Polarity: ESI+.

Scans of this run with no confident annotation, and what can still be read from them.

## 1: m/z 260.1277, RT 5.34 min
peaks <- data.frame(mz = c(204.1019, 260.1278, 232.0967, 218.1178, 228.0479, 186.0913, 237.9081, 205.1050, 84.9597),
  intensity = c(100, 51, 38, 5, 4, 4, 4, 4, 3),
  ion = c("C12H14NO2+ (loss of C3H4O)", "precursor", "C13H14NO3+ (loss of C2H4)", "C13H16NO2+ (loss of C2H2O)", NA, NA, NA, NA, NA))
Result: C15H18NO3+; most likely C15H17NO3 as [M+H]+. No structure assigned. (p = 0.86)

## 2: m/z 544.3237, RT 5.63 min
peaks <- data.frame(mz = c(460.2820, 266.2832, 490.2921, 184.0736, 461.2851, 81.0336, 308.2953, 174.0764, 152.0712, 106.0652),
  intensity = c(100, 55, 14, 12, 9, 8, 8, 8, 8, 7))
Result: Precursor loses 3 H2O to 490.2921. Fragments with one fitting formula: 152.0712 C8H10NO2+, 106.0652 C7H8N+, 81.0336 C5H5O+. Ranked ion formulas (unconfirmed): C27H50N3O4S2+ 0.17.

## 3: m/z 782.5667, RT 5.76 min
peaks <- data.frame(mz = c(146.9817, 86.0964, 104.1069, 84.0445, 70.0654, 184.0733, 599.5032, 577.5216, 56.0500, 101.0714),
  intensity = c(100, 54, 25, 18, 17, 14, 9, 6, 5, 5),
  ion = c("C2H5NaO4P+", "C5H12N+", "C5H14NO+", "C4H6NO+", "C4H8N+", NA, NA, NA, "C3H6N+", NA))
Result: Likely the lipid PC 34:1 (C42H82NO8P, [M+Na]+). (p = 0.75)

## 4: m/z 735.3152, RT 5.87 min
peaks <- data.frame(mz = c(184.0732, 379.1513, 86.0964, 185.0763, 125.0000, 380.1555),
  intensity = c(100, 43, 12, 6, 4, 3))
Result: Fragments with one fitting formula: 86.0964 C5H12N+. Ranked ion formulas (unconfirmed): C30H52N2NaO17+ 0.11.

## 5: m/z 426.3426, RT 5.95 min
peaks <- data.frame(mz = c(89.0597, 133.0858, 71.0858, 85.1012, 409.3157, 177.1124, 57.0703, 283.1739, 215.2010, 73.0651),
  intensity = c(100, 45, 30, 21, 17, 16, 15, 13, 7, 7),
  ion = c("C4H9O2+", "C6H13O3+", "C5H11+", "C6H13+", "C21H45O7+ (loss of NH3)", "C8H17O4+", "C4H9+", "C12H27O7+", "C13H27O2+", "C4H9O+"))
Result: Tentatively CCCCCCCCCOCCOCCOCCOCCOCCOCCO or a related isomer (C21H44O7, [M+NH4]+). Class: Organooxygen compounds. (p = 0.51).
Structure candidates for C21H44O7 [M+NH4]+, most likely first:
- CCCCCCCCCOCCOCCOCCOCCOCCOCCO, p=0.37
- CC(C)CCCCCCOCCOCCOCCOCCOCCOCCO (in silico), p=0.04
- something else, p=0.59

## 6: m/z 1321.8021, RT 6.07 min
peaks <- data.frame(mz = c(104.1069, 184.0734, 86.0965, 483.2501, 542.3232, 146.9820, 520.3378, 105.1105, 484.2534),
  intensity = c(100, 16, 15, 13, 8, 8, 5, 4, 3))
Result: Fragments with one fitting formula: 104.1069 C5H14NO+, 86.0965 C5H12N+. Possible markers: 104.1069 (choline).

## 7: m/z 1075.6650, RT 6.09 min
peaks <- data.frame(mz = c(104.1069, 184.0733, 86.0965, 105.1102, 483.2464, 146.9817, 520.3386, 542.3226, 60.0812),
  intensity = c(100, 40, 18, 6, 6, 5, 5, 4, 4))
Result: Fragments with one fitting formula: 104.1069 C5H14NO+, 86.0965 C5H12N+. Possible markers: 104.1069 (choline).

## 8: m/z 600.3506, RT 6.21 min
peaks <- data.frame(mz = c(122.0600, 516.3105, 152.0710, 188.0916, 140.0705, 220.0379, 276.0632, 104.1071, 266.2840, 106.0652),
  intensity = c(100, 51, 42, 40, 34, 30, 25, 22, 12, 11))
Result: Fragments with one fitting formula: 152.0710 C8H10NO2+, 140.0705 C7H10NO2+, 122.0600 C7H8NO+, 106.0652 C7H8N+, 104.1071 C5H14NO+. Possible markers: 104.1071 (choline).

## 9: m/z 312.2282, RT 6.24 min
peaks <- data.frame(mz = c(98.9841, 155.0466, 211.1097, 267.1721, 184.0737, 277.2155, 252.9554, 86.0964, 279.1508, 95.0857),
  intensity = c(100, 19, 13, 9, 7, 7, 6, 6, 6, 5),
  ion = c("H4O4P+", "C4H12O4P+", "C8H20O4P+", "C12H28O4P+ (loss of C2H7N)", "C5H15NO4P+", NA, NA, NA, NA, "C7H11+"))
Result: Ion formula probably C14H35NO4P+. (p = 0.72).
Structure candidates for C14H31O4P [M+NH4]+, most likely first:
- dibutyl hexyl phosphate, CCCCCCOP(=O)(OCCCC)OCCCC, p=0.11
- butyl ethyl octyl phosphate, CCCCCCCCOP(=O)(OCC)OCCCC, p=0.04
- something else, p=0.85

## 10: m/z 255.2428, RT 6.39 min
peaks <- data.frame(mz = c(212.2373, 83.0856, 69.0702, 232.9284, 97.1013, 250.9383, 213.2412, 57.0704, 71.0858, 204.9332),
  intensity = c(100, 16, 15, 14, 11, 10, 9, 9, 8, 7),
  ion = c("C14H30N+ (loss of HNCO)", "C6H11+", "C5H9+", NA, "C7H13+", NA, NA, "C4H9+", "C5H11+", NA))
Result: Ion formula probably C15H31N2O+. A better scan would help confirm this. (p = 0.75)

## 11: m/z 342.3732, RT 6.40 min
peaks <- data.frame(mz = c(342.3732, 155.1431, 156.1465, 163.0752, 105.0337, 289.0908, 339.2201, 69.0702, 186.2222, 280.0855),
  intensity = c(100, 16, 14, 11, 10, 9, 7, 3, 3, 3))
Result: Ion formula probably C22H48NO+. A better scan would help confirm this.

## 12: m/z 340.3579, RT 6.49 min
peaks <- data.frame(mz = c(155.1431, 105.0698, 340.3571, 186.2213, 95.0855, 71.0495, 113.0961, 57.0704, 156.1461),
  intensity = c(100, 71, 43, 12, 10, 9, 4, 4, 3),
  ion = c("C10H19O+", NA, "precursor", "C12H28N+", "C7H11+", "C4H7O+", "C7H13O+", NA, NA))
Result: Ion formula probably C22H46NO+. (p = 0.64).
Structure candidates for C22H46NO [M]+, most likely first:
- CCCCCCCCCC[N+](C)(C)CCCC(=O)CCCCCC (in silico), p=0.14
- something else, p=0.86

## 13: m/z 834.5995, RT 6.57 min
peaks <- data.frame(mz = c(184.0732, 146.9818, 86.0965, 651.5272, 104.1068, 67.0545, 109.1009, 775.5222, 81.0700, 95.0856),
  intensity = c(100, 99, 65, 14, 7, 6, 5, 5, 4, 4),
  ion = c(NA, "C2H5NaO4P+", "C5H12N+", NA, "C5H14NO+", "C5H7+", "C8H13+", "C43H77NaO8P+ (loss of C3H9N)", "C6H9+", "C7H11+"))
Result: Ion formula probably C46H86NNaO8P+. (p = 0.63)

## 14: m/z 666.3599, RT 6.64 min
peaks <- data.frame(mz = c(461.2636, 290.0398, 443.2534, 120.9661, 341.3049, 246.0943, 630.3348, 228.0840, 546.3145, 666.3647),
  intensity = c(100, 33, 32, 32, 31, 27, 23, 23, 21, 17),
  ion = c("C21H43NaO7P+", "C8H14NNaO7P+", "C21H41NaO6P+", NA, "C21H41O3+", "C8H17NNaO6+", NA, "C8H15NNaO5+", "C25H50NNaO8P+", "precursor"))
Result: Ion formula probably C29H58NNaO12P+. (p = 0.60)

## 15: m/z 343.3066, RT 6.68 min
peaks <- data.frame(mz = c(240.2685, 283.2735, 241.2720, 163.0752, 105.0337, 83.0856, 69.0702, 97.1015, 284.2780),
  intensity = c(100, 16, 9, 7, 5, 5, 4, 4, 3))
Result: Ranked ion formulas (unconfirmed): C18H39N4O2+ 0.62. The first would be C18H38N4O2 as [M+H]+. Assuming C18H39N4O2+: main product ions: 283.2735 C17H35N2O+, 240.2685 C16H34N+, 163.0752 C10H11O2+, 105.0337 C7H5O+, 83.0856 C6H11+.

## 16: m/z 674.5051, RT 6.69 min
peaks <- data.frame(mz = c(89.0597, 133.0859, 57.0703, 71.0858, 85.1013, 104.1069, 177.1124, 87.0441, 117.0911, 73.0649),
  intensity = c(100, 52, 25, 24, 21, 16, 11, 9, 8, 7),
  ion = c("C4H9O2+", "C6H13O3+", "C4H9+", "C5H11+", "C6H13+", NA, "C8H17O4+", "C4H7O2+", "C6H13O2+", "C4H9O+"))
Result: Tentatively CCCCCCCCCCCOCCOCCOCCOCCOCCOCCOCCOCCOCCOCCOCCO or a related isomer (C33H68O12, [M+NH4]+). (p = 0.65).
Structure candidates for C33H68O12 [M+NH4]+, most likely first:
- CCCCCCCCCCCOCCOCCOCCOCCOCCOCCOCCOCCOCCOCCOCCO, p=0.65
- something else, p=0.35

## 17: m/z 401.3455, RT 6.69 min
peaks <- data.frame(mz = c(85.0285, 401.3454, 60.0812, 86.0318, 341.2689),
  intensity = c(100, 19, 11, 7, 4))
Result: Fragments with one fitting formula: 85.0285 C4H5O2+, 60.0812 C3H10N+. Possible markers: 85.0285 (the acylcarnitine marker).

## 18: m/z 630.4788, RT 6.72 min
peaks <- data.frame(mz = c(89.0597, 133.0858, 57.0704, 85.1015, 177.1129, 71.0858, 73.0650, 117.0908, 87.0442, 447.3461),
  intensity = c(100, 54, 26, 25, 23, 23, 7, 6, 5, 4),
  ion = c("C4H9O2+", "C6H13O3+", "C4H9+", "C6H13+", "C8H17O4+", "C5H11+", "C4H9O+", "C6H13O2+", "C4H7O2+", NA))
Result: Tentatively CCCCCCCCCCCOCCOCCOCCOCCOCCOCCOCCOCCOCCOCCO or a related isomer (C31H64O11, [M+NH4]+). (p = 0.60).
Structure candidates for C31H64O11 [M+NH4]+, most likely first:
- CCCCCCCCCCCOCCOCCOCCOCCOCCOCCOCCOCCOCCOCCO, p=0.60
- something else, p=0.40

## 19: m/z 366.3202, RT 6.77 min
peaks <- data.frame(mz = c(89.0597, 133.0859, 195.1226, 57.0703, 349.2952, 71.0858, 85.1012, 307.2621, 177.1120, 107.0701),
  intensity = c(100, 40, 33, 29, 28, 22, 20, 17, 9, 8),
  ion = c(NA, NA, "C8H19O5+", "C4H9+", "C19H41O5+ (loss of NH3)", "C5H11+", "C6H13+", NA, NA, "C4H11O3+"))
Result: Tentatively 2-[2-[2-(2-undecoxyethoxy)ethoxy]ethoxy]ethanol, CCCCCCCCCCCOCCOCCOCCOCCO or a related isomer (C19H40O5, [M+NH4]+). (p = 0.52).
Structure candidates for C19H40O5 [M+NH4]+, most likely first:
- 2-[2-[2-(2-undecoxyethoxy)ethoxy]ethoxy]ethanol, CCCCCCCCCCCOCCOCCOCCOCCO, p=0.46
- 2-[2-[2-[2-(9-methyldecoxy)ethoxy]ethoxy]ethoxy]ethanol, CC(C)CCCCCCCCOCCOCCOCCOCCO, p=0.04
- something else, p=0.50

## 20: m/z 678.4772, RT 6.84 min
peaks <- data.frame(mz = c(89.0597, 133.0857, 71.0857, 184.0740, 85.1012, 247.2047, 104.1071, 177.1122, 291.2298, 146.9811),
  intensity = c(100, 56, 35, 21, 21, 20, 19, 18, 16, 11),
  ion = c("C4H9O2+", "C6H13O3+", "C5H11+", "C9H12O4+•", "C6H13+", "C17H27O+", NA, "C8H17O4+", NA, NA))
Result: Tentatively CC(C)CCCCCCc1ccc(OCCOCCOCCOCCOCCOCCOCCOCCOCCOCCO)cc1 or a related isomer (C35H64O11, [M+NH4]+). Class: Phenol ethers. (p = 0.52).
Structure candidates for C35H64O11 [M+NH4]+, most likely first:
- CCCCCCCCCc1ccc(OCCOCCOCCOCCOCCOCCOCCOCCOCCOCCO)cc1, p=0.29
- CCCCCCC(C)(C)c1ccc(OCCOCCOCCOCCOCCOCCOCCOCCOCCOCCO)cc1, p=0.14
- CC(C)C(C)CC(C)(C)c1ccc(OCCOCCOCCOCCOCCOCCOCCOCCOCCOCCO)cc1, p=0.06
- CC(C)CCCCCCc1ccc(OCCOCCOCCOCCOCCOCCOCCOCCOCCOCCO)cc1, p=0.03
- something else, p=0.48

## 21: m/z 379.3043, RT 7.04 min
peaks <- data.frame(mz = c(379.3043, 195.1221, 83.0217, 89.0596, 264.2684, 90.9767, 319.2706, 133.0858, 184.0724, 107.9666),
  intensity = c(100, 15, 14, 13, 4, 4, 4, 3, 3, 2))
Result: Fragments with one fitting formula: 133.0858 C6H13O3+, 89.0596 C4H9O2+. Possible markers: 133.0858 (polyethylene glycol unit), 89.0596 (polyethylene glycol unit).

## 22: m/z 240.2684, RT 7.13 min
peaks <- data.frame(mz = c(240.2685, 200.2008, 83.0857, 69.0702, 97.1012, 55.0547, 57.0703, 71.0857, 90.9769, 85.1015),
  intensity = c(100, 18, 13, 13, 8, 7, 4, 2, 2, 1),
  ion = c("precursor", NA, "C6H11+", "C5H9+", "C7H13+", "C4H7+", "C4H9+", "C5H11+", NA, "C6H13+"))
Result: Composition C16H34N+; not identified further. (p = 1.00)

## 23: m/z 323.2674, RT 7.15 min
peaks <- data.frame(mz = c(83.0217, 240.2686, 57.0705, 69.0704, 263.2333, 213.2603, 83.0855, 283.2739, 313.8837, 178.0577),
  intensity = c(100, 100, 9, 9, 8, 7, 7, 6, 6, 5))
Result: Fragments with one fitting formula: 83.0855 C6H11+, 69.0704 C5H9+, 57.0705 C4H9+.

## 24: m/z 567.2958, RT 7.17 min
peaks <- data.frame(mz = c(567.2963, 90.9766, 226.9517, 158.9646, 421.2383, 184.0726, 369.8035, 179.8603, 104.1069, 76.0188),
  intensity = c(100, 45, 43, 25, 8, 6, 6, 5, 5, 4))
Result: Precursor loses C6H10O4 to 421.2383. Fragments with one fitting formula: 104.1069 C5H14NO+.

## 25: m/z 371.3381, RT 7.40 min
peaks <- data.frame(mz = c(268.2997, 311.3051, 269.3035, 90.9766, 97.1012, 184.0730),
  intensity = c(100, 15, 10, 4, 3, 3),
  ion = c("C18H38N+", "C19H39N2O+ (loss of CH4N2O)", NA, NA, NA, NA))
Result: Ion formula probably C20H43N4O2+. (p = 0.73)

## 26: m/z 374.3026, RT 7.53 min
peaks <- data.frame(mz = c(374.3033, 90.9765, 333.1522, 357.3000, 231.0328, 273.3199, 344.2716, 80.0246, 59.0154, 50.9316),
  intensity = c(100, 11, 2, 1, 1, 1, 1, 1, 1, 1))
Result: Composition C22H41NNaO2+; not identified further. This ion alone may not settle the call.

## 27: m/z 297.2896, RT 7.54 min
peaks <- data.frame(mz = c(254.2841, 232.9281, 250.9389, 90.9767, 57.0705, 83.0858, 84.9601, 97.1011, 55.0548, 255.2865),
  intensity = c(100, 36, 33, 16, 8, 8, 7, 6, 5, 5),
  ion = c("C17H36N+ (loss of HNCO)", NA, NA, NA, "C4H9+", "C6H11+", NA, "C7H13+", "C4H7+", NA))
Result: Ion formula probably C18H37N2O+. (p = 0.70)

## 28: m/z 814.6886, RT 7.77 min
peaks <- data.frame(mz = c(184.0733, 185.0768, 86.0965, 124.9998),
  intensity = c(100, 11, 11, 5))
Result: [M+H]+ of SM 42:2;O2, C47H93N2O6P. What was isolated is the M+1 isotope of that ion. (p = 0.93)

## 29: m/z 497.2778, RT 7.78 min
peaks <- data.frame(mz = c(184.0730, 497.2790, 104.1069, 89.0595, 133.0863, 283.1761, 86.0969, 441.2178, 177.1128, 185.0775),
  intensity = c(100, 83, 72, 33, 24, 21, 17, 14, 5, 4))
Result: Fragments with one fitting formula: 133.0863 C6H13O3+, 104.1069 C5H14NO+, 89.0595 C4H9O2+, 86.0969 C5H12N+. Possible markers: 133.0863 (polyethylene glycol unit), 104.1069 (choline), 89.0595 (polyethylene glycol unit).

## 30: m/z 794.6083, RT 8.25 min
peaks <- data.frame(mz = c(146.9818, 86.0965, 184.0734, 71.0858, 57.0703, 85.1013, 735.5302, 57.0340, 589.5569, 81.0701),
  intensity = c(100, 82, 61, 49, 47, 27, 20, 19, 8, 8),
  ion = c(NA, "C5H12N+", "C5H15NO4P+", "C5H11+", "C4H9+", "C6H13+", "C43H76O7P+ (loss of C3H9N)", "C3H5O+", "C39H73O3+", "C6H9+"))
Result: Composition C46H85NO7P+; not identified further. A better scan would help confirm this. (p = 0.92)

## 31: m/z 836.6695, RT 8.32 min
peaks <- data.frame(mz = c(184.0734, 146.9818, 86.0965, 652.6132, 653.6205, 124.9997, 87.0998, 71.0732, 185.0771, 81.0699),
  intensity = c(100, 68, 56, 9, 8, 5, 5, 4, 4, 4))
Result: Composition C47H93N2NaO6P+; not identified further. What was isolated is the M+1 isotope of that ion. (p = 0.97)

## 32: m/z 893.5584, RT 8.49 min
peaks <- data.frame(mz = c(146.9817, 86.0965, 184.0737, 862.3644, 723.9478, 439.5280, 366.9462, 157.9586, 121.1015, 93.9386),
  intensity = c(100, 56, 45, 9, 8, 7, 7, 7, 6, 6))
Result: Fragments with one fitting formula: 121.1015 C9H13+, 86.0965 C5H12N+.

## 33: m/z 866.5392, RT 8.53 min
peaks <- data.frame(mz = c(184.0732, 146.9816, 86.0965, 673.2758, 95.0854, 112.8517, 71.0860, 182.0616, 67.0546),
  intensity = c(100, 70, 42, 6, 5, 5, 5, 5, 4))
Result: Fragments with one fitting formula: 95.0854 C7H11+, 86.0965 C5H12N+.

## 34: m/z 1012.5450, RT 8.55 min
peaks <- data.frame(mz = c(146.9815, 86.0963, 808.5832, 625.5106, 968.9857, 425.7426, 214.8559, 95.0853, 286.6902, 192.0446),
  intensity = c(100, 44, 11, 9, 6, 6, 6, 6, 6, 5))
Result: Fragments with one fitting formula: 95.0853 C7H11+, 86.0963 C5H12N+. Possible markers: 86.0963 (leucine or isoleucine immonium).
